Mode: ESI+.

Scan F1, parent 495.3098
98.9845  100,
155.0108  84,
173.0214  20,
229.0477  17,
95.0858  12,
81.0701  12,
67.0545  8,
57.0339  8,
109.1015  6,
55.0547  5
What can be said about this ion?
Ion C24H48O8P+, likely [M+H]+ of C24H47O8P; structure open. Class: Glycerophospholipids. RT = 8.5 min.
Annotated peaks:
  55.0547 C4H7+
  57.0339 C3H5O+
  67.0545 C5H7+
  81.0701 C6H9+
  95.0858 C7H11+
  98.9845 H4O4P+
  109.1015 C8H13+
  155.0108 C3H8O5P+
  173.0214 C3H10O6P+
  229.0477 C6H14O7P+

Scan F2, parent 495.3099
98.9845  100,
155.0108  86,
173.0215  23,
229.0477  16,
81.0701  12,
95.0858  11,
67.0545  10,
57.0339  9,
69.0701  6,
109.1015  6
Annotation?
Ion C24H48O8P+, likely [M+H]+ of C24H47O8P; structure open. Class: Glycerophospholipids. RT = 8.5 min.
Annotated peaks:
  57.0339 C3H5O+
  67.0545 C5H7+
  69.0701 C5H9+
  81.0701 C6H9+
  95.0858 C7H11+
  98.9845 H4O4P+
  109.1015 C8H13+
  155.0108 C3H8O5P+
  173.0215 C3H10O6P+
  229.0477 C6H14O7P+

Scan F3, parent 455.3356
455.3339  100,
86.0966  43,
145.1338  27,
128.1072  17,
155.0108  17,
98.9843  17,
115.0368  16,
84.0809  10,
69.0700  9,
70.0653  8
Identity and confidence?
Fragments with one fitting formula: 145.1338 C7H17N2O+, 128.1072 C7H14NO+, 86.0966 C5H12N+, 84.0809 C5H10N+, 70.0653 C4H8N+, 69.0700 C5H9+. Often a marker: 86.0966 (leucine or isoleucine immonium), 84.0809 (lysine or pipecolate immonium), 70.0653 (proline immonium); isomers are possible. RT = 8.6 min

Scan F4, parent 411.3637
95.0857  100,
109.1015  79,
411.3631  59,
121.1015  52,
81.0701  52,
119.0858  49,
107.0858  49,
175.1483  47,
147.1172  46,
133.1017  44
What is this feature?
Fragments with one fitting formula: 147.1172 C11H15+, 133.1017 C10H13+, 121.1015 C9H13+, 119.0858 C9H11+, 109.1015 C8H13+, 107.0858 C8H11+, 95.0857 C7H11+, 81.0701 C6H9+. RT = 8.5 min

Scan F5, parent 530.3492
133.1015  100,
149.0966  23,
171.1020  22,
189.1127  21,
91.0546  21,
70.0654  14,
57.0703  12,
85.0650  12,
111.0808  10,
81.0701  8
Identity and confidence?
Ion C31H48NO6+, likely [M+NH4]+ of C31H44O6; structure open. Class: Benzene and substituted derivatives. RT = 8.5 min.
Annotated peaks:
  57.0703 C4H9+
  81.0701 C6H9+
  85.0650 C5H9O+
  91.0546 C7H7+
  111.0808 C7H11O+
  133.1015 C10H13+
  149.0966 C10H13O+
  171.1020 C9H15O3+
  189.1127 C9H17O4+

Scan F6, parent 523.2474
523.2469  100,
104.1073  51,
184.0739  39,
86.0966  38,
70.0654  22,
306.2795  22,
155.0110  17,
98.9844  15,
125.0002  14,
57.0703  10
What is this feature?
Fragments with one fitting formula: 104.1073 C5H14NO+, 86.0966 C5H12N+, 70.0654 C4H8N+, 57.0703 C4H9+. Often a marker: 104.1073 (choline), 70.0654 (proline immonium); isomers are possible. RT = 8.5 min

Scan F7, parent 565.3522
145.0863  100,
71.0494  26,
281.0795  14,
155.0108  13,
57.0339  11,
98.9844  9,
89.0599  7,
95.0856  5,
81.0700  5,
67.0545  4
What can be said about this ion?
Best ion formula, uncertain: C28H54O9P+. RT = 8.5 min.
Annotated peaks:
  57.0339 C3H5O+
  71.0494 C4H7O+
  81.0700 C6H9+
  89.0599 C4H9O2+
  95.0856 C7H11+
  98.9844 H4O4P+
  145.0863 C7H13O3+
  155.0108 C3H8O5P+
  281.0795 C10H18O7P+

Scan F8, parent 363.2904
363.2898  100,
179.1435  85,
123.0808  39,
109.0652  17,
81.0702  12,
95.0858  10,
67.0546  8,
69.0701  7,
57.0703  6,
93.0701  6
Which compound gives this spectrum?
Tentatively methyl 11-(3,4-dimethyl-5-pentylfuran-2-yl)undec-10-enoate, CCCCCc1oc(C=CCCCCCCCCC(=O)OC)c(C)c1C or a related isomer (C23H38O3, [M+H]+). Class: Fatty Acyls. RT = 8.5 min.
Candidates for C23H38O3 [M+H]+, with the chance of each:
  methyl 11-(3,4-dimethyl-5-pentylfuran-2-yl)undec-10-enoate, CCCCCc1oc(C=CCCCCCCCCC(=O)OC)c(C)c1C, p=0.58
  something else, p=0.42
Annotated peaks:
  57.0703 C4H9+
  67.0546 C5H7+
  69.0701 C5H9+
  81.0702 C6H9+
  93.0701 C7H9+
  95.0858 C7H11+
  109.0652 C7H9O+
  123.0808 C8H11O+
  179.1435 C12H19O+
  363.2898 precursor

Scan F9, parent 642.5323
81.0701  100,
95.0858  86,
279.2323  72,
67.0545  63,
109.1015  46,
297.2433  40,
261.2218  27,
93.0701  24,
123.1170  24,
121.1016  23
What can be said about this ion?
Best ion formula, uncertain: C37H72NO7+. RT = 8.5 min.
Annotated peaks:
  67.0545 C5H7+
  81.0701 C6H9+
  93.0701 C7H9+
  95.0858 C7H11+
  109.1015 C8H13+
  121.1016 C9H13+
  123.1170 C9H15+
  261.2218 C18H29O+
  279.2323 C18H31O2+
  297.2433 C18H33O3+

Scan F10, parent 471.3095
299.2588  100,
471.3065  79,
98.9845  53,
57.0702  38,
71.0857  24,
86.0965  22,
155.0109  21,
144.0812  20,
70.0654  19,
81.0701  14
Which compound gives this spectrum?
Fragments with one fitting formula: 144.0812 C10H10N+, 86.0965 C5H12N+, 81.0701 C6H9+, 71.0857 C5H11+, 70.0654 C4H8N+, 57.0702 C4H9+. Often a marker: 86.0965 (leucine or isoleucine immonium), 70.0654 (proline immonium); isomers are possible. RT = 8.5 min

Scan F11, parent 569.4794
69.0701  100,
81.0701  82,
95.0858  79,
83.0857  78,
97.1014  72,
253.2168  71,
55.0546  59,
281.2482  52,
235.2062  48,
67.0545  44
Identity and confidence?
Best ion formula, uncertain: C34H65O6+. RT = 8.5 min.
Annotated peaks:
  55.0546 C4H7+
  67.0545 C5H7+
  69.0701 C5H9+
  81.0701 C6H9+
  83.0857 C6H11+
  95.0858 C7H11+
  97.1014 C7H13+
  235.2062 C16H27O+
  253.2168 C16H29O2+
  281.2482 C18H33O2+

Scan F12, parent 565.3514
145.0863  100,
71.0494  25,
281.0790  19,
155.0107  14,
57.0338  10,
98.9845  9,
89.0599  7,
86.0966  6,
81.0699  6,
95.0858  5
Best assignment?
Best ion formula, uncertain: C28H54O9P+. RT = 8.6 min.
Annotated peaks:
  57.0338 C3H5O+
  71.0494 C4H7O+
  81.0699 C6H9+
  89.0599 C4H9O2+
  95.0858 C7H11+
  98.9845 H4O4P+
  145.0863 C7H13O3+
  155.0107 C3H8O5P+
  281.0790 C10H18O7P+

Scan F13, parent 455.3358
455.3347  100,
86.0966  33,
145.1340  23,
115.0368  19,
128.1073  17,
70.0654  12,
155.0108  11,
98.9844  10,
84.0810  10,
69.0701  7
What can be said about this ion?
Fragments with one fitting formula: 145.1340 C7H17N2O+, 128.1073 C7H14NO+, 86.0966 C5H12N+, 84.0810 C5H10N+, 70.0654 C4H8N+, 69.0701 C5H9+. Often a marker: 86.0966 (leucine or isoleucine immonium), 84.0810 (lysine or pipecolate immonium), 70.0654 (proline immonium); isomers are possible. RT = 8.5 min

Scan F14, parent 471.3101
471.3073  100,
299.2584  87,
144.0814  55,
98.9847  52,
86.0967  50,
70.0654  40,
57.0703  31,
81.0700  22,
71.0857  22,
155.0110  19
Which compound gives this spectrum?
Fragments with one fitting formula: 144.0814 C10H10N+, 86.0967 C5H12N+, 81.0700 C6H9+, 71.0857 C5H11+, 70.0654 C4H8N+, 57.0703 C4H9+. Often a marker: 86.0967 (leucine or isoleucine immonium), 70.0654 (proline immonium); isomers are possible. RT = 8.5 min

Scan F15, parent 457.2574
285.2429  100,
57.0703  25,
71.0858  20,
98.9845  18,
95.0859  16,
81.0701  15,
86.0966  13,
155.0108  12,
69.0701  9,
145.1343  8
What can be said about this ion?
Fragments with one fitting formula: 145.1343 C7H17N2O+, 95.0859 C7H11+, 86.0966 C5H12N+, 81.0701 C6H9+, 71.0858 C5H11+, 69.0701 C5H9+, 57.0703 C4H9+. RT = 8.5 min

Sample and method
Species: Mus musculus
Instrument: Q Exactive
Material: feces
Method: Q Exactive
Strain: C57BL/6J
Data set: Hyperglycemic Gut Antibiotic Resilience
Keywords: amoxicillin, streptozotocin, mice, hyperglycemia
